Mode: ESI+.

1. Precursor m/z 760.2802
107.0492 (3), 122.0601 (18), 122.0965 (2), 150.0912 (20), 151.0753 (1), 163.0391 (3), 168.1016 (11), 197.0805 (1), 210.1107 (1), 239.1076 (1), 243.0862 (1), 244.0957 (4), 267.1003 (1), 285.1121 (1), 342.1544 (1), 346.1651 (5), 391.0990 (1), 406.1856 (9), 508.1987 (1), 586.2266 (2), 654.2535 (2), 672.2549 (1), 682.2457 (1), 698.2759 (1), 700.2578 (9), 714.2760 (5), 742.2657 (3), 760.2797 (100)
Precursor loses CH2O2 to 714.2760, C2H4O2 to 700.2578. By mass alone: 122.0965 C8H12N+. RT = 258 s

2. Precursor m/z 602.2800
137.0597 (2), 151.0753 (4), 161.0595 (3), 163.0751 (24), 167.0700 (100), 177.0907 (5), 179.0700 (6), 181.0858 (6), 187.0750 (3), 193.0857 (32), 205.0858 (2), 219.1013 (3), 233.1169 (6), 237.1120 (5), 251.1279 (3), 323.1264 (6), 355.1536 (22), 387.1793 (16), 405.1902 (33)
[M+NH4]+ of C28H40O13; a weak lead is COc1cc(CC(CO)C(COC2OC(CO)C(O)C(O)C2O)Cc2cc(OC)c(O)c(OC)c2)cc(OC)c1O or something close to it. RT = 257 s.
Ranked candidates for C28H40O13 [M+NH4]+: COc1cc(CC(CO)C(COC2OC(CO)C(O)C(O)C2O)Cc2cc(OC)c(O)c(OC)c2)cc(OC)c1O (23%); COCC(Cc1cc(OC)c(O)c(OC)c1)C(COC1OC(CO)C(O)C(O)C1O)Cc1cc(O)c(O)c(OC)c1 (4%); COc1cc(CC(CO)C(CO)Cc2cc(OC)c(OC3OC(CO)C(O)C(O)C3O)c(OC)c2)cc(OC)c1O (3%); not listed (70%)

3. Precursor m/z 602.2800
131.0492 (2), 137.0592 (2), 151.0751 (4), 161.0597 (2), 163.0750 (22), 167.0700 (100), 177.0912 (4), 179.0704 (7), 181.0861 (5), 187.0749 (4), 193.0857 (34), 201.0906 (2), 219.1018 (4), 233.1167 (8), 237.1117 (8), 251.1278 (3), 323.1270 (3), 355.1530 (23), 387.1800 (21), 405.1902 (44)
[M+NH4]+ of C28H40O13; a weak lead is COc1cc(CC(CO)C(COC2OC(CO)C(O)C(O)C2O)Cc2cc(OC)c(O)c(OC)c2)cc(OC)c1O or something close to it. RT = 259 s.
Ranked candidates for C28H40O13 [M+NH4]+: COc1cc(CC(CO)C(COC2OC(CO)C(O)C(O)C2O)Cc2cc(OC)c(O)c(OC)c2)cc(OC)c1O (23%); COCC(Cc1cc(OC)c(O)c(OC)c1)C(COC1OC(CO)C(O)C(O)C1O)Cc1cc(O)c(O)c(OC)c1 (4%); COc1cc(CC(CO)C(CO)Cc2cc(OC)c(OC3OC(CO)C(O)C(O)C3O)c(OC)c2)cc(OC)c1O (3%); not listed (70%)

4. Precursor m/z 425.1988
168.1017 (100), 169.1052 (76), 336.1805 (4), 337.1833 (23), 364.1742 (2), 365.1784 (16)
Precursor loses C2H4O2 to 365.1784. RT = 256 s

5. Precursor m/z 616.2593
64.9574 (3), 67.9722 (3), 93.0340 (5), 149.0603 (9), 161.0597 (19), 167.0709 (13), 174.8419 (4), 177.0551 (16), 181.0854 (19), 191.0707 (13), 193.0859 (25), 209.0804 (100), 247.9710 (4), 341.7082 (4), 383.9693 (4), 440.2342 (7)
[M+NH4]+ of C28H38O14; a weak lead is COc1cc(C=CCO)cc(OC)c1OC(CO)C(O)c1cc(OC)c(OC2OC(CO)C(O)C(O)C2O)c(OC)c1 or something close to it. RT = 259 s.
Ranked candidates for C28H38O14 [M+NH4]+: COc1cc(C=CCO)cc(OC)c1OC(CO)C(O)c1cc(OC)c(OC2OC(CO)C(O)C(O)C2O)c(OC)c1 (11%); COc1cc(C(O)C(COC2OC(CO)C(O)C(O)C2O)Oc2c(OC)cc(C=CCO)cc2OC)cc(OC)c1O (9%); COc1cc(C(O)C(CO)Oc2c(OC)cc(C=CCOC3OC(CO)C(O)C(O)C3O)cc2OC)cc(OC)c1O (4%); COc1cc(C(O)C(COC2C(O)OC(CO)C(O)C2O)Oc2c(OC)cc(C=CCO)cc2OC)cc(OC)c1O (3%); not listed (73%)

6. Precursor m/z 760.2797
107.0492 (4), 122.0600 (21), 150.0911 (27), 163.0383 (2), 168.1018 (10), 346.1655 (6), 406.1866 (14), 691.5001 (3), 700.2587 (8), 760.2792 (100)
Precursor loses C2H4O2 to 700.2587. By mass alone: 107.0492 C7H7O+. RT = 255 s

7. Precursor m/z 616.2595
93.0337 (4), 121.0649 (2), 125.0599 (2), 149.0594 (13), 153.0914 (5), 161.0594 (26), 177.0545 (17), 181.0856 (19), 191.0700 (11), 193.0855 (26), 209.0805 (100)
[M+NH4]+ of C28H38O14; a weak lead is COc1cc(C=CCO)cc(OC)c1OC(CO)C(O)c1cc(OC)c(OC2OC(CO)C(O)C(O)C2O)c(OC)c1 or something close to it. Class: Lignan glycosides. RT = 257 s.
Ranked candidates for C28H38O14 [M+NH4]+: COc1cc(C=CCO)cc(OC)c1OC(CO)C(O)c1cc(OC)c(OC2OC(CO)C(O)C(O)C2O)c(OC)c1 (11%); COc1cc(C(O)C(COC2OC(CO)C(O)C(O)C2O)Oc2c(OC)cc(C=CCO)cc2OC)cc(OC)c1O (9%); COc1cc(C(O)C(CO)Oc2c(OC)cc(C=CCOC3OC(CO)C(O)C(O)C3O)cc2OC)cc(OC)c1O (4%); COc1cc(C(O)C(COC2C(O)OC(CO)C(O)C2O)Oc2c(OC)cc(C=CCO)cc2OC)cc(OC)c1O (3%); not listed (73%)

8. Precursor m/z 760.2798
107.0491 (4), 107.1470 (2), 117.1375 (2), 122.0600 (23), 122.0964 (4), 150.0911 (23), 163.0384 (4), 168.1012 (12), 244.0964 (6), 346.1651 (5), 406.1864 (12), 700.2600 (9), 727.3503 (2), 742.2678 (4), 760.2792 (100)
Precursor loses H2O to 742.2678, C2H4O2 to 700.2600. By mass alone: 122.0964 C8H12N+. RT = 256 s

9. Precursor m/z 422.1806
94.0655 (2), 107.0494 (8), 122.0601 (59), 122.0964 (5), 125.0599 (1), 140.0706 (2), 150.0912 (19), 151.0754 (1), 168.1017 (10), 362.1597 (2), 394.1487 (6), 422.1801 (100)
Likely formula C21H27NO8 ([M+H]+, ion C21H28NO8+). RT = 257 s

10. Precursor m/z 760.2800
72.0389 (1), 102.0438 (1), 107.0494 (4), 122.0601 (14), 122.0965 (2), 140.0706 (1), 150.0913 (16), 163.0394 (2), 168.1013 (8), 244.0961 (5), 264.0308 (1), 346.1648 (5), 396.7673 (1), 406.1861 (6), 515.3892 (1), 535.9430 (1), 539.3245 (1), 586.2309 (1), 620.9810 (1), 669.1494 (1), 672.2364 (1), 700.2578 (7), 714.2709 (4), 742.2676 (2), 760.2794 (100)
Precursor loses H2O to 742.2676, C2H4O2 to 700.2578. By mass alone: 122.0965 C8H12N+, 107.0494 C7H7O+. RT = 259 s

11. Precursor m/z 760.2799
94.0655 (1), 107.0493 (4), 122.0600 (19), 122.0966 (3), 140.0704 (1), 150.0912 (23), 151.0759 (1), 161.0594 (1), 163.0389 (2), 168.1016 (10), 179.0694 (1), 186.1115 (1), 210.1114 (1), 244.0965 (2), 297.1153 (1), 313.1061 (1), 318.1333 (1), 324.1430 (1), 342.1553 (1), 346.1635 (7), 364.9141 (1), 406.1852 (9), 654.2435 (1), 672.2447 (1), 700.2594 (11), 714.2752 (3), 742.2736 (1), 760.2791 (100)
Precursor loses CH2O2 to 714.2752, C2H4O2 to 700.2594. By mass alone: 122.0966 C8H12N+, 107.0493 C7H7O+, 94.0655 C6H8N+. RT = 260 s

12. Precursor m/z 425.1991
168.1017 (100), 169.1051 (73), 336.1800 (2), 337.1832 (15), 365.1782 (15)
Precursor loses C2H4O2 to 365.1782. RT = 259 s

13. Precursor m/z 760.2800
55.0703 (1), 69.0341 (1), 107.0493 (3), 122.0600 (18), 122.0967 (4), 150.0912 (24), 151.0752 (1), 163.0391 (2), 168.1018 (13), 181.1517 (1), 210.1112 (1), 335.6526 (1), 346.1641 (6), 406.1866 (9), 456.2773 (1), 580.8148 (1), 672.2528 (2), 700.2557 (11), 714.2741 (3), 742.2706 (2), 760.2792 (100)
Precursor loses CH2O2 to 714.2741. By mass alone: 122.0967 C8H12N+, 107.0493 C7H7O+. RT = 261 s

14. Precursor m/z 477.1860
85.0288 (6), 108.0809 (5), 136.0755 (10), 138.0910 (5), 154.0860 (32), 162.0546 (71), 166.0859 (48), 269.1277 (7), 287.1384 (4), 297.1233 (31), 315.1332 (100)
Ranked ion formulas (unconfirmed): C23H29N2O9+, score 0.35. Precursor loses C6H10O5 to 315.1332, C6H12O6 to 297.1233. By mass alone: 85.0288 C4H5O2+. RT = 255 s

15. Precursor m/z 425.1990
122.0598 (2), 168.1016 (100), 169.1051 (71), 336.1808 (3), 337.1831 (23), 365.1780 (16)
Precursor loses C2H4O2 to 365.1780. RT = 257 s

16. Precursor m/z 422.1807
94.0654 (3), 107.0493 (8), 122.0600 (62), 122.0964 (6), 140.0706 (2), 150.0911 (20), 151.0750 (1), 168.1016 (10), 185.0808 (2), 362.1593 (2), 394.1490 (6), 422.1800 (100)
Likely formula C21H27NO8 ([M+H]+, ion C21H28NO8+). RT = 256 s

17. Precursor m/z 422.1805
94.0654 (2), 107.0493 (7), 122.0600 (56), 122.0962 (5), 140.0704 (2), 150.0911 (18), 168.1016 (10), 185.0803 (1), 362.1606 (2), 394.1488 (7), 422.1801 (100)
Likely formula C21H27NO8 ([M+H]+, ion C21H28NO8+). RT = 260 s

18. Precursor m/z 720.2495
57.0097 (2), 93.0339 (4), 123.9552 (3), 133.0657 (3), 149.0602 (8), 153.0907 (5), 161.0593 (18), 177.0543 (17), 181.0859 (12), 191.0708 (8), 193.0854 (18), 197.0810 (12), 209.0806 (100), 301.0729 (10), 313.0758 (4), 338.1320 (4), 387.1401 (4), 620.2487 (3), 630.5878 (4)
Ranked ion formulas (unconfirmed): C34H42NO16+, score 0.76. RT = 259 s

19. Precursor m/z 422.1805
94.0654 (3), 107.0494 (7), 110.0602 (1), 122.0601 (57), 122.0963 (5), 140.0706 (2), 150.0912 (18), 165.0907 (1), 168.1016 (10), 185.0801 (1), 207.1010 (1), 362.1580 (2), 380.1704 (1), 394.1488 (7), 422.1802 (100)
Likely formula C21H27NO8 ([M+H]+, ion C21H28NO8+). Class: Carboxylic acids and derivatives. RT = 261 s

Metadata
Organism or sample type: Senecio
Instrument: Orbitrap Fusion
Study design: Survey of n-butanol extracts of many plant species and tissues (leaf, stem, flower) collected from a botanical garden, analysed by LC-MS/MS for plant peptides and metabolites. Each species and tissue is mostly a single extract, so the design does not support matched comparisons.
Material: leaf
Setting: botanical garden, adult live plants
Study: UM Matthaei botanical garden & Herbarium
Keywords: Plant peptides
Accession: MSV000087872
